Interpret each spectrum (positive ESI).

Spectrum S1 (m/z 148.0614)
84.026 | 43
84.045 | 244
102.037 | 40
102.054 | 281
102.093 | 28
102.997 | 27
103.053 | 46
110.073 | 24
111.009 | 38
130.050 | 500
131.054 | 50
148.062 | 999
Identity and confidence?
Mass differences fit H2O to 130.050, CH2O2 + H2O to 84.045. Retention 16 s.

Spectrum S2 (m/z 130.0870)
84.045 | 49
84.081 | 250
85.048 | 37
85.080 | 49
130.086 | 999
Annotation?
[M+H]+ of C6H11NO2; best candidate, uncertain: Pipecolic acid, O=C(O)C1CCCCN1. Likely class: Carboxylic acids and derivatives. (p = 0.68). Retention 18 s.
Possible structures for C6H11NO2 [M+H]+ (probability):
  0.68 Pipecolic acid, O=C(O)C1CCCCN1
  0.32 none of these
Assigned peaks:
  84.045 C4H6NO+ (loss of C2H6O)
  84.081 C5H10N+ (loss of CH2O2)
  130.086 C6H12NO2+ precursor

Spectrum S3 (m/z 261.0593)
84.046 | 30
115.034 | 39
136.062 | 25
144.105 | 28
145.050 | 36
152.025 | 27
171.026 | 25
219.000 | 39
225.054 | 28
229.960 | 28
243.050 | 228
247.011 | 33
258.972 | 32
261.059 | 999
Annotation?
Ion formula probably C8H14NaO8+. A better scan would help confirm this. Retention 21 s.

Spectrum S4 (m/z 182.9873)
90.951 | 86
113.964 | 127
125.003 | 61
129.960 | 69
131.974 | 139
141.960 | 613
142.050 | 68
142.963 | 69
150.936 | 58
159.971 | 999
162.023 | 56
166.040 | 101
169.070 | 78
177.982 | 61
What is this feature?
Likely inorganic or metal-containing ion. (p = 0.80). Retention 24 s.

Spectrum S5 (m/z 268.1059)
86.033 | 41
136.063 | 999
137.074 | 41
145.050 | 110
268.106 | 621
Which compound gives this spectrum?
Likely formula C10H13N5O4 ([M+H]+, ion C10H14N5O4+). Likely class: Purine nucleosides. A better scan would help confirm this. (p = 0.83). Retention 32 s.
Possible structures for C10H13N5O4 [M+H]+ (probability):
  0.10 Adenosine, Nc1ncnc2c1ncn2C1OC(CO)C(O)C1O
  0.90 none of these

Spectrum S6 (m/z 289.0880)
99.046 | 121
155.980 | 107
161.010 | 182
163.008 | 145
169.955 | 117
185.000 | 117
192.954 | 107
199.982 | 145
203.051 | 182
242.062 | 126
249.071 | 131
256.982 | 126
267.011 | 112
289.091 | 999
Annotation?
Ion formula probably C10H18NaO8+. A better scan would help confirm this. Retention 34 s.

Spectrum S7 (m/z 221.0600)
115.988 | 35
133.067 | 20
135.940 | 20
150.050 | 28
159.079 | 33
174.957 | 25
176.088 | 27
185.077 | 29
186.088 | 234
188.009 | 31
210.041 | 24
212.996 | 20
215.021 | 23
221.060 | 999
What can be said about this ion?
Likely formula C10H9ClN4 ([M+H]+, ion C10H10ClN4+). A better scan would help confirm this. (p = 0.91). Retention 77 s.
Possible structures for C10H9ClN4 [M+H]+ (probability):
  0.26 4-N-(6-chloropyridazin-3-yl)benzene-1,4-diamine, Nc1ccc(Nc2ccc(Cl)nn2)cc1
  0.04 4-N-(5-chloropyrimidin-2-yl)benzene-1,4-diamine, Nc1ccc(Nc2ncc(Cl)cn2)cc1
  0.03 Nc1ccc(Nc2nccc(Cl)n2)cc1 (in silico)
  0.67 none of these

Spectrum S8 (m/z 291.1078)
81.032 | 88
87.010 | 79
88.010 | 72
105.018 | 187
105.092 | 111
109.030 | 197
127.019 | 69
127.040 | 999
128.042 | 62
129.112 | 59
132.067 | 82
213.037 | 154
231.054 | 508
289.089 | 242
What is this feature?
Ion formula probably C12H19O8+. A better scan would help confirm this. Retention 82 s.

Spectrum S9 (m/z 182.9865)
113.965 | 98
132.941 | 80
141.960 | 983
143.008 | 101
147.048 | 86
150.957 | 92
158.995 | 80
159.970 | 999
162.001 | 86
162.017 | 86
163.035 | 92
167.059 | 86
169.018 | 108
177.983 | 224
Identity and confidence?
Ion formula probably C9H4NaOS+. A better scan would help confirm this. Some main peaks are unassigned, so the spectrum may be mixed. Retention 87 s.

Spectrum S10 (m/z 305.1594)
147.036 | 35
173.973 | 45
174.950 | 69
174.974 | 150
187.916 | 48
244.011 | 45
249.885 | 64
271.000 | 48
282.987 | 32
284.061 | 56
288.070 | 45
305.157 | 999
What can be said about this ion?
Ion formula probably C12H26NaO7+. Another ion of the same compound would help confirm this. Retention 90 s.

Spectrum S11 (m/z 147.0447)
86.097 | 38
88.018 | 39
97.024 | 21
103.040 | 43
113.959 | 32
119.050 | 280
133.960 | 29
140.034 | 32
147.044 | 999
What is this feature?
Mass differences fit CO to 119.050. Retention 92 s.

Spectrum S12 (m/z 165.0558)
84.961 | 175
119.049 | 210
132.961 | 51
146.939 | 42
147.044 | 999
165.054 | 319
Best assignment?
Ion formula probably C9H9O3+. (p = 0.54). Retention 92 s.
Assigned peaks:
  119.049 C8H7O+ (loss of CH2O2)
  147.044 C9H7O2+ (loss of H2O)
  165.054 C9H9O3+ precursor

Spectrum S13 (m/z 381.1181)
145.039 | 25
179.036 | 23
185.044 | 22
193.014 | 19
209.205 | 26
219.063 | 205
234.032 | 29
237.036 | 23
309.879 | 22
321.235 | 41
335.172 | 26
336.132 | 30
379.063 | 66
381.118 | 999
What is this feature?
Ion formula probably C16H22NaO9+. A better scan would help confirm this. Retention 118 s.

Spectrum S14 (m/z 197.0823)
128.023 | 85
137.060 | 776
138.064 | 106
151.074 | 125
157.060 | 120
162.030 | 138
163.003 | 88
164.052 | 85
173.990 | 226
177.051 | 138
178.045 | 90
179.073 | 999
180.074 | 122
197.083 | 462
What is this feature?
Ion formula probably C10H13O4+. Retention 119 s.

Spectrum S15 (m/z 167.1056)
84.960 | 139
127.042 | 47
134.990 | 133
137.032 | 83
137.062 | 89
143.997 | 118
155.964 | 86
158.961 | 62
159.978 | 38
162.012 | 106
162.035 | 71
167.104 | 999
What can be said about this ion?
Ion formula probably C8H16NaO2+. A better scan would help confirm this. Retention 120 s.

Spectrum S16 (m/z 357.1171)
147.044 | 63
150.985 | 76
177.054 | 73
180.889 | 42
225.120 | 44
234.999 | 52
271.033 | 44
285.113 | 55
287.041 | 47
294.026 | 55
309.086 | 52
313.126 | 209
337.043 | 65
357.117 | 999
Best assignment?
Mass differences fit CO2 to 313.126, C6H12O6 to 177.054. Retention 121 s.

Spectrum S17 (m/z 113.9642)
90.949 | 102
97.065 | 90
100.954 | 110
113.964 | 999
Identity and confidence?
Likely inorganic or metal-containing ion. A better scan would help confirm this. (p = 0.75). Retention 128 s.

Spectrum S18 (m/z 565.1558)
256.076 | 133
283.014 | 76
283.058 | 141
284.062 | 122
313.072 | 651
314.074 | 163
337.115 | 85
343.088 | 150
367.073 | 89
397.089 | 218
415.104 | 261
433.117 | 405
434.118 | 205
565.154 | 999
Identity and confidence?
Tentatively Isovitexin 2''-O-arabinoside, O=c1cc(-c2ccc(O)cc2)oc2cc(O)c(C3OC(CO)C(O)C(O)C3OC3OCC(O)C(O)C3O)c(O)c12 or a related isomer (C26H28O14, [M+H]+). (p = 0.55). Retention 137 s.
Assigned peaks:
  283.014 C4H11O14+
  283.058 C16H11O5+
  313.072 C17H13O6+
  343.088 C11H19O12+
  397.089 C21H17O8+
  565.154 C26H29O14+ precursor

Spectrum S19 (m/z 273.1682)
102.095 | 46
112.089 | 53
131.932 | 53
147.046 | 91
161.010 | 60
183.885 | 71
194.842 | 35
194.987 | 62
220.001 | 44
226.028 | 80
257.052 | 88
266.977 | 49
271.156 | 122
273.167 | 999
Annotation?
Ion formula probably C12H26NaO5+. Another ion of the same compound would help confirm this. Retention 143 s.

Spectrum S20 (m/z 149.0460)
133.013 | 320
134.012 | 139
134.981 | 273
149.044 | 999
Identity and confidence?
Ion formula probably C6H13S2+. A better scan would help confirm this. Retention 145 s.

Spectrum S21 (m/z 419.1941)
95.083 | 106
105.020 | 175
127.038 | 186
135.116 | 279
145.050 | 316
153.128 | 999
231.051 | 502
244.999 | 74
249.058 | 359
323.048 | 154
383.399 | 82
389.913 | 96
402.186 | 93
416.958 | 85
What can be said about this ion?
Likely formula C19H30O10 ([M+H]+, ion C19H31O10+). (p = 0.80). Retention 155 s.
Possible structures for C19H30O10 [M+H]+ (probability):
  0.27 CC(C)C1=CC(OC2OC(COC(=O)CC(=O)O)C(O)C(O)C2O)C(C)(O)CC1
  0.05 CC(C)C1=C(OC2OC(COC(=O)CC(=O)O)C(O)C(O)C2O)CC(C)(O)CC1
  0.68 none of these
Assigned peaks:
  127.038 C6H7O3+
  135.116 C10H15+
  145.050 C6H9O4+
  153.128 C10H17O+
  249.058 C9H13O8+

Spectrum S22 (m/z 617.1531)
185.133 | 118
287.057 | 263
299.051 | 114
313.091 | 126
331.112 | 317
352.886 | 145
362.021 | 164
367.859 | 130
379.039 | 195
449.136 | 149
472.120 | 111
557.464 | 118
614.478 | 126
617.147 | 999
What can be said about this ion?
Tentatively kaempferol-3-O-rutinoside, CC1OC(OCC2OC(Oc3c(-c4ccc(O)cc4)oc4cc(O)cc(O)c4c3=O)C(O)C(O)C2O)C(O)C(O)C1O or a related isomer (C27H30O15, [M+Na]+). A better scan would help confirm this. (p = 0.60). Retention 157 s.
Possible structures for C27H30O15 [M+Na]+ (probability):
  0.26 kaempferol-3-O-rutinoside, CC1OC(OCC2OC(Oc3c(-c4ccc(O)cc4)oc4cc(O)cc(O)c4c3=O)C(O)C(O)C2O)C(O)C(O)C1O
  0.04 CC1OC(OC2C(CO)OC(Oc3cc(O)c4c(=O)c(-c5ccc(O)c(O)c5)coc4c3)C(O)C2O)C(O)C(O)C1O
  0.03 CC1OC(OC2C(Oc3c(-c4ccc(O)c(O)c4)oc4cccc(O)c4c3=O)OC(CO)C(O)C2O)C(O)C(O)C1O
  0.03 Veronicastroside, CC1OC(OC2C(Oc3cc(O)c4c(=O)cc(-c5ccc(O)c(O)c5)oc4c3)OC(CO)C(O)C2O)C(O)C(O)C1O
  0.64 none of these
Assigned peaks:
  185.133 C14H17+
  299.051 C14H12NaO6+
  379.039 C18H12NaO8+

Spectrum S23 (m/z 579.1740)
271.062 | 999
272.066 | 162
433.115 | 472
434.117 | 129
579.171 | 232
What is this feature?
Ion formula C27H31O14+; adduct and structure open. A better scan would help confirm this. Retention 160 s.

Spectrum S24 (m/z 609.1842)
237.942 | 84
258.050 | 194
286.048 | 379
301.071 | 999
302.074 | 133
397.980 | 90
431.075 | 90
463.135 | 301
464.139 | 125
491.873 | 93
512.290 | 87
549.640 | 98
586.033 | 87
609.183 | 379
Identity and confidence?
Tentatively Diosmin, COc1ccc(-c2cc(=O)c3c(O)cc(OC4OC(COC5OC(C)C(O)C(O)C5O)C(O)C(O)C4O)cc3o2)cc1O or a related isomer (C28H32O15, [M+H]+). Likely class: Flavonoids. (p = 0.68). Retention 170 s.
Possible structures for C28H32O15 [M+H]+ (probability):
  0.07 Diosmin, COc1ccc(-c2cc(=O)c3c(O)cc(OC4OC(COC5OC(C)C(O)C(O)C5O)C(O)C(O)C4O)cc3o2)cc1O
  0.06 COc1ccc(-c2cc(=O)c3c(O)c(OC4OC(CO)C(O)C(OC5OC(C)C(O)C(O)C5O)C4O)c(O)cc3o2)cc1
  0.06 COc1ccc(-c2oc3cc(OC4OC(CO)C(O)C(O)C4OC4OC(C)C(O)C(O)C4O)cc(O)c3c(=O)c2O)cc1
  0.03 COc1ccc(-c2oc3cc(O)cc(O)c3c(=O)c2OC2OC(C)C(O)C(O)C2OC2OC(CO)C(O)C(O)C2O)cc1
  0.78 none of these
Assigned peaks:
  301.071 C16H13O6+
  463.135 C26H23O8+
  609.183 C28H33O15+ precursor

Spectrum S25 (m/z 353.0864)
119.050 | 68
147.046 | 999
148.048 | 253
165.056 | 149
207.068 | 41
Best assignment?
Ion formula C16H17O9+; adduct and structure open. Another ion of the same compound would help confirm this. Retention 175 s.

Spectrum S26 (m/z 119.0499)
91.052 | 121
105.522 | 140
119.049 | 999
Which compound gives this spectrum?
Ion formula C8H7O+; adduct and structure open. A better scan would help confirm this. Retention 176 s.

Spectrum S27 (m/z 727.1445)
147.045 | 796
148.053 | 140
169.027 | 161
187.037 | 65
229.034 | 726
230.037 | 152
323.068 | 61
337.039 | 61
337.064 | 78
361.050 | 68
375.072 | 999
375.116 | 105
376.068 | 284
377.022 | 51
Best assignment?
Ion formula probably C32H32NaO18+. (p = 0.84). Retention 176 s.
Possible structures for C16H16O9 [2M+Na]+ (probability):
  0.18 COC(=O)CC(C(=O)O)C(OC(=O)C=Cc1ccc(O)cc1)C(=O)O
  0.07 COC(=O)C(CC(=O)O)C(OC(=O)C=Cc1ccc(O)cc1)C(=O)O (in silico)
  0.75 none of these
Assigned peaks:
  147.045 C9H7O2+
  187.037 C9H8NaO3+
  229.034 C9H9O7+

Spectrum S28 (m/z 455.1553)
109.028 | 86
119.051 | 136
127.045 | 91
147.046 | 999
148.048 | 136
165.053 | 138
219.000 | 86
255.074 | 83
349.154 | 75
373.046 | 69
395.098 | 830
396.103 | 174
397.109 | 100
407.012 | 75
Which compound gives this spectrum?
Ion formula probably C21H27O11+. A better scan would help confirm this. Some main peaks are unassigned, so the spectrum may be mixed. Retention 180 s.

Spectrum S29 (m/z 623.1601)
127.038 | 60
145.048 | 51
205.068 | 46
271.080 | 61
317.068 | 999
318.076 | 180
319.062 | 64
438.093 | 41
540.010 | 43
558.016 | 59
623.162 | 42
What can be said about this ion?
Tentatively COc1cc(-c2oc3cc(O)cc(O)c3c(=O)c2OC2OC(COC(=O)CC(C)(O)CC(=O)O)C(O)C(O)C2O)ccc1O or a related isomer (C28H30O16, [M+H]+). (p = 0.51). Retention 181 s.
Possible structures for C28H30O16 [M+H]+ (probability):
  0.15 COc1cc(-c2oc3cc(O)cc(O)c3c(=O)c2OC2OC(COC(=O)CC(C)(O)CC(=O)O)C(O)C(O)C2O)ccc1O
  0.15 COc1cc(O)c2c(=O)c(OC3OC(COC(=O)CC(C)(O)CC(=O)O)C(O)C(O)C3O)c(-c3ccc(O)c(O)c3)oc2c1
  0.70 none of these
Assigned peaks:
  127.038 C6H7O3+
  145.048 C6H9O4+
  271.080 C12H15O7+
  317.068 C9H17O12+
  319.062 C19H11O5+
  623.162 C28H31O16+ precursor

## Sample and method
Source: Citrus medica
Instrument: maXis 4G
Extract: ethanol
Material: leaf
Strain: Citron
Dataset: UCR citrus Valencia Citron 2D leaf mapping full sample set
